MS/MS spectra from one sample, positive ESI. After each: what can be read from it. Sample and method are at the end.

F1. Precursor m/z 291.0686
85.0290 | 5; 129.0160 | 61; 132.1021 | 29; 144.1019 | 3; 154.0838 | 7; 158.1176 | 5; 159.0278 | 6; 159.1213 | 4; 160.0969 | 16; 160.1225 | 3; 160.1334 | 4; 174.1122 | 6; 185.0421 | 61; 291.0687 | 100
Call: Losses from the precursor: C6H10O5 to 129.0160. Ion C9H16NaO9+, likely [M+Na]+ of C9H16O9; structure open. A better scan would help confirm this. Estimated probability 0.92. RT = 0.6 min.
Chance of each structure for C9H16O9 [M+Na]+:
- 0.08 O=C(O)C1OC(OCC(O)CO)C(O)C(O)C1O (in silico)
- 0.08 O=C(O)C1OC(OC(CO)CO)C(O)C(O)C1O (in silico)
- 0.84 something else

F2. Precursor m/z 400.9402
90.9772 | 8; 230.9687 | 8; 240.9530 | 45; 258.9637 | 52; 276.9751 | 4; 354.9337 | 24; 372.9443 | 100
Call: Likely inorganic or metal-containing ion. Estimated probability 0.80. RT = 0.6 min

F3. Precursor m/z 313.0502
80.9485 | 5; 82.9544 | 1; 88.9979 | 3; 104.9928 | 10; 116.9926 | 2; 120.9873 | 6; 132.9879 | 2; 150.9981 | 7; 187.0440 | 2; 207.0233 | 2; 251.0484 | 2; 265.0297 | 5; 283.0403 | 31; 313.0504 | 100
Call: Losses from the precursor: CH2O to 283.0403, C6H10O5 to 150.9981. RT = 0.7 min

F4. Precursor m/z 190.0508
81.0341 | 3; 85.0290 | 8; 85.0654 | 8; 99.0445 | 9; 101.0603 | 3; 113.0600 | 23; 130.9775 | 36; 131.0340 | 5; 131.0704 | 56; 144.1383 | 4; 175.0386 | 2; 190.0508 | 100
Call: Losses from the precursor: C3H9N to 130.9775. Peaks explained: 130.9775 C2H4NaO3S+, 101.0603 C5H9O2+, 99.0445 C5H7O2+, 85.0654 C5H9O+, 85.0290 C4H5O2+, 81.0341 C5H5O+. Tentative composition C5H13NNaO3S+. RT = 0.7 min

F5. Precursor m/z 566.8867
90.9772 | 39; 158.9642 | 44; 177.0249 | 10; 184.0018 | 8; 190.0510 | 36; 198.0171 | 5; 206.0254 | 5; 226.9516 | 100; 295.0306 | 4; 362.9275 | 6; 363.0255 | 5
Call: Likely inorganic or metal-containing ion. Estimated probability 0.80. RT = 0.6 min

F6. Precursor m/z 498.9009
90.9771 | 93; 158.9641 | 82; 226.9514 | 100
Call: Likely salt cluster ion: C7H3O10F6Na6+. Estimated probability 0.96. RT = 0.6 min

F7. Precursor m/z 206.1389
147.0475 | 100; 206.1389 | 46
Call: Composition C9H20NO4+; not identified further. A better scan would help confirm this. RT = 0.8 min

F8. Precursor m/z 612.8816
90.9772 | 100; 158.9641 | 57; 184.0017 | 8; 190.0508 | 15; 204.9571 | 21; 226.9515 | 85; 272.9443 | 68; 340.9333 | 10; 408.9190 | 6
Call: Likely inorganic or metal-containing ion. Estimated probability 0.80. RT = 0.6 min

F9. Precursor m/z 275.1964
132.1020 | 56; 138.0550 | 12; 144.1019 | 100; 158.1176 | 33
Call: Main product ions: 144.1019 C7H14NO2+, 132.1020 C6H14NO2+. Tentative composition C13H27N2O4+. Estimated probability 0.55. RT = 0.6 min

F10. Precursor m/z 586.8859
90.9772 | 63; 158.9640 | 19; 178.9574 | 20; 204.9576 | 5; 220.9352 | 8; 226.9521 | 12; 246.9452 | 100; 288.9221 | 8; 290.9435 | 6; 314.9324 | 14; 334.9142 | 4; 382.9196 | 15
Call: Likely inorganic or metal-containing ion. Estimated probability 0.80. RT = 0.6 min

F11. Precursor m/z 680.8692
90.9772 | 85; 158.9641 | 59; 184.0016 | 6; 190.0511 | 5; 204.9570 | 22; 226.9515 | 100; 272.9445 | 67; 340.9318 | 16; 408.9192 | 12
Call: Likely inorganic or metal-containing ion. Estimated probability 0.80. RT = 0.6 min

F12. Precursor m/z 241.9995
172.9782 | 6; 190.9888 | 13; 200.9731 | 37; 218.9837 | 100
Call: Likely inorganic or metal-containing ion. Estimated probability 0.80. RT = 0.5 min

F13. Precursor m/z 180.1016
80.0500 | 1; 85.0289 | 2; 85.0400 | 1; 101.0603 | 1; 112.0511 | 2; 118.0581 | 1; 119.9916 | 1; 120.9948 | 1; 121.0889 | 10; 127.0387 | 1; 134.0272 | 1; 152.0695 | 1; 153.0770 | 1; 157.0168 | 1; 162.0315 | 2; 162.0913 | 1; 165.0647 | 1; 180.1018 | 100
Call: Losses from the precursor: H2O to 162.0913. Assigned ions: 162.0913 C10H12NO+, 85.0289 C4H5O2+, 80.0500 C5H6N+. Ion C10H14NO2+, likely [M+H]+ of C10H13NO2; structure open. Estimated probability 0.88. RT = 0.7 min

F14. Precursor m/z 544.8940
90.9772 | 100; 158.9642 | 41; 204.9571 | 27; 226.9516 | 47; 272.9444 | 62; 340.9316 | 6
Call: Likely inorganic or metal-containing ion. Estimated probability 0.80. RT = 0.6 min

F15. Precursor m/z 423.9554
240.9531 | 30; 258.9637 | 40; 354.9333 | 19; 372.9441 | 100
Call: Likely inorganic or metal-containing ion. Estimated probability 0.80. RT = 0.6 min

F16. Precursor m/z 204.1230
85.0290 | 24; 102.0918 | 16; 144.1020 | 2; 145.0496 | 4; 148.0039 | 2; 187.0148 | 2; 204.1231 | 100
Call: Losses from the precursor: C3H9N to 145.0496. Fragments: 145.0496 C6H9O4+, 102.0918 C5H12NO+, 85.0290 C4H5O2+. [M]+ of C9H18NO4, probably Acetylcarnitine, CC(=O)OC(CC(=O)O)C[N+](C)(C)C. Estimated probability 0.89. RT = 0.6 min.
Chance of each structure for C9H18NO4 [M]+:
- 0.89 Acetylcarnitine, CC(=O)OC(CC(=O)O)C[N+](C)(C)C
- 0.11 something else

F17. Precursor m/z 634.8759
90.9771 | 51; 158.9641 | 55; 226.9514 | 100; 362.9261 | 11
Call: Likely inorganic or metal-containing ion. Estimated probability 0.80. RT = 0.6 min

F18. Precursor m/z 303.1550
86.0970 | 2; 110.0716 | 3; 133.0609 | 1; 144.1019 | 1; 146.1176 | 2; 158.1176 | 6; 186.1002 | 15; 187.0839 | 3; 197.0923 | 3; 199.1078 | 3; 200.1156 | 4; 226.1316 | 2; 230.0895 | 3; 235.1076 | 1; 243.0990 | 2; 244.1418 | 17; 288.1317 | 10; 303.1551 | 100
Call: Peaks explained: 199.1078 C9H15N2O3+, 158.1176 C8H16NO2+. [M+H]+ of C13H22N2O6; a weak lead is COC1=C(NCC(C)O)CC(O)(CO)CC1=NCC(=O)O or something close to it. Estimated probability 0.52. RT = 0.8 min.
Chance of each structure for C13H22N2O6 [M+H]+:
- 0.30 Palythinol, COC1=C(NC(C)CO)CC(O)(CO)CC1=NCC(=O)O
- 0.19 COC1=C(NCC(C)O)CC(O)(CO)CC1=NCC(=O)O
- 0.09 CN=C1CC(O)(CO)CC(NC(C(=O)O)C(C)O)=C1OC
- 0.42 something else

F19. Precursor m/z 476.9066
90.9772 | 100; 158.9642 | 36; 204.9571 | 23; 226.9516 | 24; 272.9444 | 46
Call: Likely inorganic or metal-containing ion. Estimated probability 0.80. RT = 0.6 min

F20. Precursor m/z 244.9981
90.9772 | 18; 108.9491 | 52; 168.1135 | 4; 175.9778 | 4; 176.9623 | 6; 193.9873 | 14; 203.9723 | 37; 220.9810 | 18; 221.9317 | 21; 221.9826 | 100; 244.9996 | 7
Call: Likely inorganic or metal-containing ion. Estimated probability 0.80. RT = 0.6 min

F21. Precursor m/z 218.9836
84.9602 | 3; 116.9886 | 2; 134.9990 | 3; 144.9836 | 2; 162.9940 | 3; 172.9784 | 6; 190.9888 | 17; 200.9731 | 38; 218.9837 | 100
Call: Likely inorganic or metal-containing ion. A better scan would help confirm this. Estimated probability 0.78. RT = 0.5 min

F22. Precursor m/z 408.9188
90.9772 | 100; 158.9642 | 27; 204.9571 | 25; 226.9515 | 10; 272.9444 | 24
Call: Likely inorganic or metal-containing ion. Estimated probability 0.80. RT = 0.6 min

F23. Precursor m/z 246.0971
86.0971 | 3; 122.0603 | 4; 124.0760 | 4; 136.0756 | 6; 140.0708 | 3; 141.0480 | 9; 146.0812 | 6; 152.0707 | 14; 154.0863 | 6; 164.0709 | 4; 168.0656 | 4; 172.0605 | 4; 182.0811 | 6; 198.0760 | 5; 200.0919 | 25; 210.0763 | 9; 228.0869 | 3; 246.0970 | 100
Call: Losses from the precursor: H2O to 228.0869, 2 H2O to 210.0763, CH2O2 to 200.0919, CH2O2 + H2O to 182.0811. Peaks explained: 210.0763 C10H12NO4+, 200.0919 C9H14NO4+, 182.0811 C9H12NO3+, 154.0863 C8H12NO2+, 152.0707 C8H10NO2+, 136.0756 C8H10NO+. [M+H]+ of C10H15NO6; best candidate, uncertain: Mycosporine glycine, COC1=C(NCC(=O)O)CC(O)(CO)CC1=O. Class: Carboxylic acids and derivatives. Estimated probability 0.53. RT = 0.8 min.
Chance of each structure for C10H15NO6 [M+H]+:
- 0.53 Mycosporine glycine, COC1=C(NCC(=O)O)CC(O)(CO)CC1=O
- 0.47 something else

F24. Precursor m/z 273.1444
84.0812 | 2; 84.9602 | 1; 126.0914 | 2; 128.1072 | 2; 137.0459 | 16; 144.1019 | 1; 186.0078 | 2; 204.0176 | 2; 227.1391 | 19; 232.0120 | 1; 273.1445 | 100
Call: Losses from the precursor: CH2O2 to 227.1391. Tentative composition C12H21N2O5+. This ion alone may not settle the call. Estimated probability 0.78. RT = 0.8 min

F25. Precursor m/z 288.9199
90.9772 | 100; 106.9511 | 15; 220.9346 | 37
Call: Likely inorganic or metal-containing ion. Estimated probability 0.80. RT = 0.6 min

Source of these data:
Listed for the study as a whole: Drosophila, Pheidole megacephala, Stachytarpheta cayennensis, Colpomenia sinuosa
Acquired on: Q Exactive
Preparation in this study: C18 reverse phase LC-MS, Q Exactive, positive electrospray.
Latitude and longitude as deposited: 21.64 N, 158.07 W
Extract: methanol-water (4:1)
Material: insect
Method: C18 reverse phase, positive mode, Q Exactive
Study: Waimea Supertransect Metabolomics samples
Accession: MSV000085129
